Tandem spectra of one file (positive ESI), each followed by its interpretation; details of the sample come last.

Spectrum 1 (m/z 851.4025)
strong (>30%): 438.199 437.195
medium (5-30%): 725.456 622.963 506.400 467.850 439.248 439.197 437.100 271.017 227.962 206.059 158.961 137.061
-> Ion formula probably C48H60NaO12+. This scan alone may not settle the call. Elutes at 4.0 min.
Annotated peaks: m/z 137.061 C8H9O2+

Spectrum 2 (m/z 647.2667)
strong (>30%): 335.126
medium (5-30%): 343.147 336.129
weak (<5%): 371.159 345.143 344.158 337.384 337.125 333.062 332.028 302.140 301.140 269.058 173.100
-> Ion formula probably C38H40NaO8+. Elutes at 6.3 min.

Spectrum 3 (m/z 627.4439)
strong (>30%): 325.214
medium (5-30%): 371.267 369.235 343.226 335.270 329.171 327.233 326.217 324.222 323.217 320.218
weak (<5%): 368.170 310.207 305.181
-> Ion formula probably C40H60NaO4+. This scan alone may not settle the call. Elutes at 7.7 min.
Annotated peaks: m/z 323.217 C17H32NaO4+; m/z 327.233 C22H31O2+; m/z 329.171 C18H26NaO4+

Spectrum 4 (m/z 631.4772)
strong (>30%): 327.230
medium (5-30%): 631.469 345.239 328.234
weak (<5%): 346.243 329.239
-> Ion formula probably C40H64NaO4+. Elutes at 8.1 min.

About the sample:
Sample origin: Cyanobacteria
Acquired on: maXis
Method: maXis instrument
Dataset: Cyanobacterial collection Plate31
